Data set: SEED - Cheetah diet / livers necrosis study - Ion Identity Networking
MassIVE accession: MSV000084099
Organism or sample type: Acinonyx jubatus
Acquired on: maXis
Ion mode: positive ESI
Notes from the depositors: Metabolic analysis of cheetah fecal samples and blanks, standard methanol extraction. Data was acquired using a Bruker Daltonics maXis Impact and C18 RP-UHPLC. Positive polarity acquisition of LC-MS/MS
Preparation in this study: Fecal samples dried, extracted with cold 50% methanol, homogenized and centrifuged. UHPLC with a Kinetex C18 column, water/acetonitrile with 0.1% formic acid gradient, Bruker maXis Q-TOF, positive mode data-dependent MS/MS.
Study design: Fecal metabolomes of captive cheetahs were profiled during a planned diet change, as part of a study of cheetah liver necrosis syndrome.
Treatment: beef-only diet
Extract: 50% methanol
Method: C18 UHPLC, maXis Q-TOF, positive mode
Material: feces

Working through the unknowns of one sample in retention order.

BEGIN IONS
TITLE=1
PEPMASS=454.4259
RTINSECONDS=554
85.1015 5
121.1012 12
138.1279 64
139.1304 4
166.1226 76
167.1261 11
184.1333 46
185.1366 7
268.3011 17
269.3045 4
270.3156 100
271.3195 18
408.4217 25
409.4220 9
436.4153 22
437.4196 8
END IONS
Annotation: Tentatively 10-(octadecylamino)-10-oxodecanoic acid, CCCCCCCCCCCCCCCCCCNC(=O)CCCCCCCCC(=O)O or a related isomer (C28H55NO3, [M+H]+).
Structure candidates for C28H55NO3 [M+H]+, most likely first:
  10-(octadecylamino)-10-oxodecanoic acid, CCCCCCCCCCCCCCCCCCNC(=O)CCCCCCCCC(=O)O (69%)
  other (31%)

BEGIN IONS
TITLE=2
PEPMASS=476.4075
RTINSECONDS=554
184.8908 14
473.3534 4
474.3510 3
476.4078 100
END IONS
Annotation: The ion is C28H55NNaO3+. This ion alone may not settle the call.

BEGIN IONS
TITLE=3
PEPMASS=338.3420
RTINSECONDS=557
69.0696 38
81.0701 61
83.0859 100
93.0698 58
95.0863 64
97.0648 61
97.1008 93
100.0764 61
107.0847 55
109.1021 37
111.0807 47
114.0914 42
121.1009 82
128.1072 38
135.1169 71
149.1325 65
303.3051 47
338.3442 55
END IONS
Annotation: Candidate ion formulas, none certain: C22H44NO+ (score 0.82, explains 76%). Top candidate: [M+H]+ of C22H43NO. Neutral losses: H2O + NH3 to 303.3051. Low-mass fragments fit 135.1169 C10H15+, 121.1009 C9H13+, 111.0807 C7H11O+, 97.1008 C7H13+, 97.0648 C6H9O+, 93.0698 C7H9+, 83.0859 C6H11+, 81.0701 C6H9+.

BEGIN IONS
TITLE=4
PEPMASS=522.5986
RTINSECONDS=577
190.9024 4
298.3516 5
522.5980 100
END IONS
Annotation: Ion formula probably C36H76N+. A better scan would help confirm this.

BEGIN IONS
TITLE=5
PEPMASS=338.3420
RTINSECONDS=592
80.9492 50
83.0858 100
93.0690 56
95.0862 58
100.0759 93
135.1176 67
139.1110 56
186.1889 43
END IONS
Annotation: Ion formula probably C22H44NO+.
Structure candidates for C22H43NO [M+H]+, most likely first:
  4-[(Z)-octadec-9-enyl]morpholine, CCCCCCCCC=CCCCCCCCCN1CCOCC1 (15%)
  other (85%)

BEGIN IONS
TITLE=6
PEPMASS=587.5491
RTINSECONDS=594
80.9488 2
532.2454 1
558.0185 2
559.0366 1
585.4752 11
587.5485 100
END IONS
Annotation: The ion is C36H72N2NaO2+. This ion alone may not settle the call.

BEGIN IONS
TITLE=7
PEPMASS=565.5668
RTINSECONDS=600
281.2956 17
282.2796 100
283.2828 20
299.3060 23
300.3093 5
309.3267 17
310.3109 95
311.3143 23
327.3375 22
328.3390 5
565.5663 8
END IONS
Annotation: [M+H]+ of C36H72N2O2; probably N-[2-(hexadecanoylamino)ethyl]octadecanamide, CCCCCCCCCCCCCCCCCC(=O)NCCNC(=O)CCCCCCCCCCCCCCC or a near isomer.
Structure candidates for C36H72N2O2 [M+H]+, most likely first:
  N-[2-(hexadecanoylamino)ethyl]octadecanamide, CCCCCCCCCCCCCCCCCC(=O)NCCNC(=O)CCCCCCCCCCCCCCC (73%)
  other (27%)

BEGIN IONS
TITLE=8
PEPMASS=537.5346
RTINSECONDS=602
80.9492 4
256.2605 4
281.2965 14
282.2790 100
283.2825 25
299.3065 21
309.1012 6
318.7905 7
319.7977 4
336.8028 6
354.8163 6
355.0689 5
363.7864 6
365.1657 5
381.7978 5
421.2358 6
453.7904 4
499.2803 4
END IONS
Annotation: Tentatively N-[2-(hexadecanoylamino)ethyl]hexadecanamide, CCCCCCCCCCCCCCCC(=O)NCCNC(=O)CCCCCCCCCCCCCCC or a related isomer (C34H68N2O2, [M+H]+). Likely class: Fatty Acyls.
Structure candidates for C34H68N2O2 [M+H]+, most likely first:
  N-[2-(hexadecanoylamino)ethyl]hexadecanamide, CCCCCCCCCCCCCCCC(=O)NCCNC(=O)CCCCCCCCCCCCCCC (63%)
  other (37%)

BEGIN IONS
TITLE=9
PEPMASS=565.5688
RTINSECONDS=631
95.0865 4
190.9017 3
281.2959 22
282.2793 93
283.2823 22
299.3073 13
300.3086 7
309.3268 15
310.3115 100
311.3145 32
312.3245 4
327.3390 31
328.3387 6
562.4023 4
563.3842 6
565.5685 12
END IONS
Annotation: Ion formula probably C36H73N2O2+. This spectrum alone may not be enough to confirm it.
Structure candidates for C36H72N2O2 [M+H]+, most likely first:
  N-[2-(hexadecanoylamino)ethyl]octadecanamide, CCCCCCCCCCCCCCCCCC(=O)NCCNC(=O)CCCCCCCCCCCCCCC (10%)
  CCCCCCCCCCCCCCCC(=O)NCCN(CC)C(=O)CCCCCCCCCCCCCCC (in silico) (4%)
  other (86%)

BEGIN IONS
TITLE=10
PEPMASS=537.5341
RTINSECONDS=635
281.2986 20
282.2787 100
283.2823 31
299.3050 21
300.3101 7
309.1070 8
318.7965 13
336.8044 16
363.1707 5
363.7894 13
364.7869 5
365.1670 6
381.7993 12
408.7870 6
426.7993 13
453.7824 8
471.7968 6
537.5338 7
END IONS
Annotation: Tentatively N-[2-(hexadecanoylamino)ethyl]hexadecanamide, CCCCCCCCCCCCCCCC(=O)NCCNC(=O)CCCCCCCCCCCCCCC or a related isomer (C34H68N2O2, [M+H]+).
Structure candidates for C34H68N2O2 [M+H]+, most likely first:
  N-[2-(hexadecanoylamino)ethyl]hexadecanamide, CCCCCCCCCCCCCCCC(=O)NCCNC(=O)CCCCCCCCCCCCCCC (65%)
  other (35%)

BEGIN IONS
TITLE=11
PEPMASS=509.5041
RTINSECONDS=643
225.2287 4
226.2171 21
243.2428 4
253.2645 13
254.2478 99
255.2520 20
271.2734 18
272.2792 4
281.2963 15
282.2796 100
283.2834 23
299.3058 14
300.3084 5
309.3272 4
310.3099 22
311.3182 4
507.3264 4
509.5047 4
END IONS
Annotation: Tentatively N-[2-(tetradecanoylamino)ethyl]hexadecanamide, CCCCCCCCCCCCCCCC(=O)NCCNC(=O)CCCCCCCCCCCCC or a related isomer (C32H64N2O2, [M+H]+).
Structure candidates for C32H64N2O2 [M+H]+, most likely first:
  N-[2-(tetradecanoylamino)ethyl]hexadecanamide, CCCCCCCCCCCCCCCC(=O)NCCNC(=O)CCCCCCCCCCCCC (50%)
  other (50%)

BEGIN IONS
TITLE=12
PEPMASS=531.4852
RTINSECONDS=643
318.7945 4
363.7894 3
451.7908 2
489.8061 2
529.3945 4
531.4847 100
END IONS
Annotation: The ion is C32H64N2NaO2+. This ion alone may not settle the call.

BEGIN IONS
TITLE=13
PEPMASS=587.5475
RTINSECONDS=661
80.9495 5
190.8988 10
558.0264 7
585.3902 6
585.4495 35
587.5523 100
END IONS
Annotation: The ion is C36H72N2NaO2+. This ion alone may not settle the call.

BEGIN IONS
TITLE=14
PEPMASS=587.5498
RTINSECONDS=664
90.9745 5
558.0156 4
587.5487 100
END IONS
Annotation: Reads as inorganic or metal-containing ion. A better scan would help confirm this.

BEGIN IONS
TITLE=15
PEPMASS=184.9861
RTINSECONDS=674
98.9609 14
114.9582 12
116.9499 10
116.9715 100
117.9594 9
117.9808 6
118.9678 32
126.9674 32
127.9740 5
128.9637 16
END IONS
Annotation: Reads as inorganic or metal-containing ion.

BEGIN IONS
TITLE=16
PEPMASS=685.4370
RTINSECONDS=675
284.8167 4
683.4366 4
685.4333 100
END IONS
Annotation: The ion is C42H63NaO4P+. This ion alone may not settle the call.

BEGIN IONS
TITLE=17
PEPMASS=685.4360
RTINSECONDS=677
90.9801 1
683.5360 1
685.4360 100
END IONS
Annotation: The ion is C42H63NaO4P+. This ion alone may not settle the call.

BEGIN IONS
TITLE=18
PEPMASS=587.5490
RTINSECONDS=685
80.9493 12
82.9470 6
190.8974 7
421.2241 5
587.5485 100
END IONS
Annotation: Reads as inorganic or metal-containing ion. A better scan would help confirm this.

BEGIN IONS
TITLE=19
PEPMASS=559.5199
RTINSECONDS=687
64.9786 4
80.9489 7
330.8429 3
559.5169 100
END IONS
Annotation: Reads as inorganic or metal-containing ion. A better scan would help confirm this.

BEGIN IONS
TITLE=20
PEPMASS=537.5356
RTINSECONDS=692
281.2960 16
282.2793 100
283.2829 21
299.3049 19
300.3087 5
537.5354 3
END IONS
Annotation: Tentatively N-[2-(hexadecanoylamino)ethyl]hexadecanamide, CCCCCCCCCCCCCCCC(=O)NCCNC(=O)CCCCCCCCCCCCCCC or a related isomer (C34H68N2O2, [M+H]+).
Structure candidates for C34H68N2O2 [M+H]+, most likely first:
  N-[2-(hexadecanoylamino)ethyl]hexadecanamide, CCCCCCCCCCCCCCCC(=O)NCCNC(=O)CCCCCCCCCCCCCCC (68%)
  other (32%)

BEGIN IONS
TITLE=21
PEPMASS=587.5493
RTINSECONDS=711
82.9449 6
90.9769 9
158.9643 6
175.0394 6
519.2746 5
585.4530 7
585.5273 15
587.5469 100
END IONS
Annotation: Reads as inorganic or metal-containing ion.

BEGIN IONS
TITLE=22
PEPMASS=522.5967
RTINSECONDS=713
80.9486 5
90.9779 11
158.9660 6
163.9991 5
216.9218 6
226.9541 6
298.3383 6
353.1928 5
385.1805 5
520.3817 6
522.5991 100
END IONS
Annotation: Ion formula probably C36H76N+.

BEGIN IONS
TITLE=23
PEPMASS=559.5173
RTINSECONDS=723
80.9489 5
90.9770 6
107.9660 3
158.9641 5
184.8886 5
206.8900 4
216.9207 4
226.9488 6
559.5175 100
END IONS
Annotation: Ion formula probably C34H68N2NaO2+. This ion alone may not settle the call.

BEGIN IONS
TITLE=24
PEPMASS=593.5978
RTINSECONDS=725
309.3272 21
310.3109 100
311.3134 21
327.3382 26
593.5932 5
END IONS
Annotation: Candidate ion formulas, none certain: C38H77N2O2+ (score 0.77, explains 45%). Top candidate: [M+H]+ of C38H76N2O2.

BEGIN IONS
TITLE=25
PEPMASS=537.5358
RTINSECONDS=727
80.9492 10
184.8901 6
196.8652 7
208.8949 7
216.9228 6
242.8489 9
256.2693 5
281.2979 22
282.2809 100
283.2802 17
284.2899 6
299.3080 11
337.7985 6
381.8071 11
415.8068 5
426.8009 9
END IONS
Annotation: The ion is C34H69N2O2+. A better scan would help confirm this.
